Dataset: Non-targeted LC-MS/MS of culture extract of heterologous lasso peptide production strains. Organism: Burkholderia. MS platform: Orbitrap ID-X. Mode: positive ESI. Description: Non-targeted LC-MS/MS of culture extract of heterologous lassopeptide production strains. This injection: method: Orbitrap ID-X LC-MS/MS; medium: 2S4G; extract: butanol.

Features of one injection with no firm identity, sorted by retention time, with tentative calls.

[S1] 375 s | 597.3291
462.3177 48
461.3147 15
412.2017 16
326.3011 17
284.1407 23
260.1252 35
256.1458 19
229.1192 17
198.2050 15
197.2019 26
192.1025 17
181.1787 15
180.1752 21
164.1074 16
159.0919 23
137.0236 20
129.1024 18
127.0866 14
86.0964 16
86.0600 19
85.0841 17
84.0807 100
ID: Low-mass fragments fit 164.1074 C10H14NO+, 159.0919 C10H11N2+, 129.1024 C6H13N2O+, 127.0866 C6H11N2O+, 86.0964 C5H12N+, 86.0600 C4H8NO+, 84.0807 C5H10N+. Commonly read as 159.0919 (tryptophan immonium), 86.0964 (leucine or isoleucine immonium), 84.0807 (lysine or pipecolate immonium), though other structures fit.

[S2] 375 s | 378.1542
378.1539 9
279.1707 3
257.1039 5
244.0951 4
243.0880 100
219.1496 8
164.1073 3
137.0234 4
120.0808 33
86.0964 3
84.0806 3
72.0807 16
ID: Low-mass fragments fit 120.0808 C8H10N+, 72.0807 C4H10N+. Commonly read as 120.0808 (phenylalanine immonium), though other structures fit.

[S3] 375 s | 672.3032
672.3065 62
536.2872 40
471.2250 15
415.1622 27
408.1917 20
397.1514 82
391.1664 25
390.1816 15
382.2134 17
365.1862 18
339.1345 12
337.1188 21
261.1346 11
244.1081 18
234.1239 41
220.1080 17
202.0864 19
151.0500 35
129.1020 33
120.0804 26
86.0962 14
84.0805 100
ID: Low-mass fragments fit 129.1020 C6H13N2O+, 120.0804 C8H10N+, 86.0962 C5H12N+, 84.0805 C5H10N+. Commonly read as 120.0804 (phenylalanine immonium), 84.0805 (lysine or pipecolate immonium), though other structures fit. Ranked ion formulas (unconfirmed): C36H42N5O8+ (score 0.26, explains 100%).

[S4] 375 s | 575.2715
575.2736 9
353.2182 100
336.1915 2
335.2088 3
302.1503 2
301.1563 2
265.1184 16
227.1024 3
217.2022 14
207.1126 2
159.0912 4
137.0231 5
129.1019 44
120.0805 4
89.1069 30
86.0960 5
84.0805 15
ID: Low-mass fragments fit 89.1069 C4H13N2+, 84.0805 C5H10N+. Commonly read as 84.0805 (lysine or pipecolate immonium), though other structures fit. Ranked ion formulas (unconfirmed): C28H39N4O9+ (score 0.12, explains 97%).

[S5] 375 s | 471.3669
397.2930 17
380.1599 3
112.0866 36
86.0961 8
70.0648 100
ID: Low-mass fragments fit 112.0866 C5H10N3+, 86.0961 C5H12N+, 70.0648 C4H8N+. Commonly read as 70.0648 (proline immonium), though other structures fit.

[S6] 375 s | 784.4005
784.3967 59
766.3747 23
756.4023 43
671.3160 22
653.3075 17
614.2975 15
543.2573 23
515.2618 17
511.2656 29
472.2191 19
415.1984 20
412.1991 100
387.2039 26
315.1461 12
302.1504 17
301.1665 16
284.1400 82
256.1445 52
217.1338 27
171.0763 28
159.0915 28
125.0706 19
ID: Low-mass fragments fit 171.0763 C7H11N2O3+, 159.0915 C10H11N2+, 125.0706 C6H9N2O+. Commonly read as 159.0915 (tryptophan immonium), though other structures fit.

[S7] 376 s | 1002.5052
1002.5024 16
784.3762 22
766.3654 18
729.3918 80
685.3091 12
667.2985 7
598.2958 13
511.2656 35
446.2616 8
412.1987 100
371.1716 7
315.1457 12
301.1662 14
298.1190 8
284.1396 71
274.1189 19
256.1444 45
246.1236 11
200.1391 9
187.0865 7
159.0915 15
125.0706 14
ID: Low-mass fragments fit 159.0915 C10H11N2+, 125.0706 C6H9N2O+.

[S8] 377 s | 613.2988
613.3027 14 C30H41N6O8+ precursor
553.3212 6
517.3000 3
477.2834 5
428.2822 7 C27H34N5+ (C3H7NO8 lost)
410.2729 5
353.2195 12 C17H29N4O4+
335.2393 5 C13H31N6O4+
317.2297 6 C13H29N6O3+
279.0992 3
278.1148 7
244.1085 4
220.0975 19 C12H14NO3+
217.2029 5 C10H25N4O+
137.0235 10 C7H5O3+
136.0756 3
129.1023 13 C6H13N2O+
120.0808 11 C8H10N+
98.0599 5 C5H8NO+
89.1073 9 C4H13N2+
86.0963 11 C5H12N+
84.0807 100 C5H10N+
ID: Ion formula probably C30H41N6O8+.

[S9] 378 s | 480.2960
480.2921 8 C26H42NO7+ precursor
462.2749 13
387.2533 9 C24H35O4+ (C2H7NO3 lost)
369.2425 37 C24H33O3+ (C2H9NO4 lost)
351.2317 100 C24H31O2+ (C2H11NO5 lost)
337.2525 23 C24H33O+ (C2H9NO6 lost)
333.2214 24 C24H29O+ (C2H13NO6 lost)
323.2370 10 C23H31O+ (C3H11NO6 lost)
319.2421 12 C24H31+ (C2H11NO7 lost)
305.2266 8 C23H29+ (C3H13NO7 lost)
269.1543 7
243.1382 7 C16H19O2+
227.1432 12 C16H19O+
225.1641 10 C17H21+
213.1639 9 C16H21+
211.1484 17 C16H19+
209.1326 12 C16H17+
208.0639 8
199.1480 8 C15H19+
169.1013 17 C13H13+
159.1168 8 C12H15+
126.0219 30
ID: Ion formula probably C26H42NO7+. Class: Steroids and steroid derivatives.

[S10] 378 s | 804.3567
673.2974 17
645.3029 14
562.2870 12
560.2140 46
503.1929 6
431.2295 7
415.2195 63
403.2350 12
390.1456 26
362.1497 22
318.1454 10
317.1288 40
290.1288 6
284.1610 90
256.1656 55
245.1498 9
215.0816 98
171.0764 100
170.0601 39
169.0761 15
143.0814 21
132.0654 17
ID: Low-mass fragments fit 171.0764 C7H11N2O3+, 143.0814 C6H11N2O2+, 132.0654 C5H10NO3+.

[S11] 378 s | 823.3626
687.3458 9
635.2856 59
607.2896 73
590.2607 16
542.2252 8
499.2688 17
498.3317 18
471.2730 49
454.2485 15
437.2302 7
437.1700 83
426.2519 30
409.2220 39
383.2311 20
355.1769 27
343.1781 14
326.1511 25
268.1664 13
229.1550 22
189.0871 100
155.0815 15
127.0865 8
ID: Low-mass fragments fit 155.0815 C7H11N2O2+, 127.0865 C6H11N2O+.

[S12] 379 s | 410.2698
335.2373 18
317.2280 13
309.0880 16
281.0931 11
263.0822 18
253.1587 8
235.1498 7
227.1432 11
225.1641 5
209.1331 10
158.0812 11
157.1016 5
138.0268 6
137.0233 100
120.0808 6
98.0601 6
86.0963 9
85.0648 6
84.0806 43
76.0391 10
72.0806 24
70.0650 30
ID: Precursor loses C2H5NO2 to 335.2373. Low-mass fragments fit 158.0812 C7H12NO3+, 157.1016 C12H13+, 120.0808 C8H10N+, 98.0601 C5H8NO+, 86.0963 C5H12N+, 85.0648 C5H9O+, 84.0806 C5H10N+, 76.0391 C2H6NO2+, 72.0806 C4H10N+, 70.0650 C4H8N+. Commonly read as 84.0806 (lysine or pipecolate immonium), 70.0650 (proline immonium), though other structures fit. Ranked ion formulas (unconfirmed): C26H36NO3+ (score 0.50, explains 74%).

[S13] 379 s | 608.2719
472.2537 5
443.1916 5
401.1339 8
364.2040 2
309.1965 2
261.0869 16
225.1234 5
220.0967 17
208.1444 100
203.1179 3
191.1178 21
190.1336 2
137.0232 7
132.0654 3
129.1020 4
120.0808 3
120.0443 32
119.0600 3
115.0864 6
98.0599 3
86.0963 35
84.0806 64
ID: Low-mass fragments fit 115.0864 C5H11N2O+, 86.0963 C5H12N+, 84.0806 C5H10N+. Commonly read as 86.0963 (leucine or isoleucine immonium), 84.0806 (lysine or pipecolate immonium), though other structures fit. Ranked ion formulas (unconfirmed): C31H38N5O8+ (score 0.13, explains 100%).

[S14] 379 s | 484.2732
448.2525 29 C25H38NO4S+ (2 H2O lost)
323.2371 100 C23H31O+ (C2H11NO5S lost)
305.2267 70 C23H29+ (C2H13NO6S lost)
227.1787 8 C17H23+
227.1430 29 C16H19O+
225.1633 7 C17H21+
213.1637 19 C16H21+
211.1481 8 C16H19+
209.1324 44 C16H17+
208.0636 27 C7H14NO4S+
199.1478 24 C15H19+
197.1321 9 C15H17+
185.1322 14 C14H17+
147.1160 7 C11H15+
145.1009 16 C11H13+
137.0230 11 C7H5O3+
126.0215 96 C2H8NO3S+
91.0539 18 C7H7+
86.0961 11 C5H12N+
84.0804 11 C5H10N+
72.0804 9 C4H10N+
70.0648 18 C4H8N+
ID: Likely CC(CC(=O)NCCS(=O)(=O)O)C1CCC2C3C(O)CC4CC(O)CCC4(C)C3CC(O)C12C or a close isomer (C25H43NO7S, [M+H-H2O]+). Class: Steroids and steroid derivatives.

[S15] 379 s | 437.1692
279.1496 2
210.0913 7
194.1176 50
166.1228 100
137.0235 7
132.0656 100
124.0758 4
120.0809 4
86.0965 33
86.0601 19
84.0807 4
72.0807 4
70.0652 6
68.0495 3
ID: Low-mass fragments fit 166.1228 C10H16NO+, 132.0656 C5H10NO3+, 86.0965 C5H12N+, 86.0601 C4H8NO+, 70.0652 C4H8N+. Commonly read as 86.0965 (leucine or isoleucine immonium), though other structures fit. Ranked ion formulas (unconfirmed): C22H26N2NaO6+ (score 0.20, explains 94%).

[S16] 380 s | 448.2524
337.2484 3
331.1659 4
323.2403 11 C20H35OS+ (C5H3NO3 lost)
305.2297 9 C20H33S+ (C5H5NO4 lost)
227.1451 5
223.1351 5
209.1344 9
208.0660 3
199.1498 4
163.1128 3
145.1022 5 C11H13+
137.0242 8 C7H5O3+
132.0664 100 C5H10NO3+
126.0228 16 C2H8NO3S+
120.0815 51 C8H10N+
95.0496 4 C6H7O+
86.0968 12 C5H12N+
86.0605 22 C4H8NO+
84.0812 4 C5H10N+
72.0811 6 C4H10N+
70.0654 6 C4H8N+
68.0498 4
ID: Ion formula probably C25H38NO4S+. Another ion of the same compound would help confirm this.

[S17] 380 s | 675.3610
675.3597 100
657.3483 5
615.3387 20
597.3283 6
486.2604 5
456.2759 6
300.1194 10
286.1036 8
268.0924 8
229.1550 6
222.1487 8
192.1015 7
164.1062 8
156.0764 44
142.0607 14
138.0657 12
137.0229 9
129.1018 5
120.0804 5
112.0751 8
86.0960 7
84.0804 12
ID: Precursor loses C2H4O2 to 615.3387. Ranked ion formulas (unconfirmed): C33H46F3N8O4+ (score 0.78, explains 95%); C34H51N4O10+ (score 0.21, explains 90%). If right, neutral C33H45F3N8O4, [M+H]+. If C33H46F3N8O4+: fragment formulas: 657.3483 C33H44F3N8O3+, 615.3387 C31H42F3N8O2+, 597.3283 C31H40F3N8O+, 268.0924 C17H12F2N+, 229.1550 C11H21N2O3+, 222.1487 C13H20NO2+, 156.0764 C6H10N3O2+, 142.0607 C5H8N3O2+, 138.0657 C6H8N3O+, 137.0229 C7H5O3+, 129.1018 C6H13N2O+, 120.0804 C8H10N+, 112.0751 C6H10NO+, 86.0960 C5H12N+, 84.0804 C5H10N+.

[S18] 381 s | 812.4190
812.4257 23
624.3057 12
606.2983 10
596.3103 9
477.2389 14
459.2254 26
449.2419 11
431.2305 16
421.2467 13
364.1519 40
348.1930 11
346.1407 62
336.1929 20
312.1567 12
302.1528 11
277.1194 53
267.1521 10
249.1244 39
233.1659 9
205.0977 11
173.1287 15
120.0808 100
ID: Low-mass fragments fit 173.1287 C8H17N2O2+, 120.0808 C8H10N+. Commonly read as 120.0808 (phenylalanine immonium), though other structures fit.

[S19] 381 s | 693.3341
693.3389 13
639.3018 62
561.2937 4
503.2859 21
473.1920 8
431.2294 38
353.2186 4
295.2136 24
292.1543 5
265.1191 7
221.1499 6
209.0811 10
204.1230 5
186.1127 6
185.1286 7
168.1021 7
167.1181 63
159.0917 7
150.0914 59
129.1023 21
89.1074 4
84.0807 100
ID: Precursor loses 3 H2O to 639.3018. Low-mass fragments fit 167.1181 C9H15N2O+, 159.0917 C10H11N2+, 150.0914 C9H12NO+, 129.1023 C6H13N2O+, 84.0807 C5H10N+. Commonly read as 84.0807 (lysine or pipecolate immonium), though other structures fit.

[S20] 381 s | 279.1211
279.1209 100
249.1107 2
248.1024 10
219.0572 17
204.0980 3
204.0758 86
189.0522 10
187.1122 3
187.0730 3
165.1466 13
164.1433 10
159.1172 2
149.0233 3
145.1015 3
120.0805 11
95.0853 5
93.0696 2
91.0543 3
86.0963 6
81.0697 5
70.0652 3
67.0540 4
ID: Low-mass fragments fit 120.0805 C8H10N+, 95.0853 C7H11+, 86.0963 C5H12N+, 81.0697 C6H9+, 67.0540 C5H7+.

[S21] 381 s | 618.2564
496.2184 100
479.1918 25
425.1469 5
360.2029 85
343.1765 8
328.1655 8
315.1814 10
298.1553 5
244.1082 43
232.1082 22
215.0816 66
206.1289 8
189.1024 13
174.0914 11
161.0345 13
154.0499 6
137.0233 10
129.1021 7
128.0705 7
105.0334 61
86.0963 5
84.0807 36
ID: Low-mass fragments fit 154.0499 C7H8NO3+, 129.1021 C6H13N2O+, 128.0705 C6H10NO2+, 86.0963 C5H12N+, 84.0807 C5H10N+. Commonly read as 84.0807 (lysine or pipecolate immonium), though other structures fit. Ranked ion formulas (unconfirmed): C32H36N5O8+ (score 0.11, explains 100%).

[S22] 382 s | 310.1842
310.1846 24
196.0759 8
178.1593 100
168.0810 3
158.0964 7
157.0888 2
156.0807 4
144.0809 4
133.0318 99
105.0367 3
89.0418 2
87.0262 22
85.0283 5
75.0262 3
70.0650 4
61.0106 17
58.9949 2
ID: Ranked ion formulas (unconfirmed): C17H28NO2S+ (score 0.82, explains 95%). If right, neutral C17H27NO2S, [M+H]+. If C17H28NO2S+: peaks explained: 178.1593 C12H20N+, 158.0964 C11H12N+, 144.0809 C10H10N+, 133.0318 C5H9O2S+, 87.0262 C4H7S+, 85.0283 C4H5O2+, 61.0106 C2H5S+.
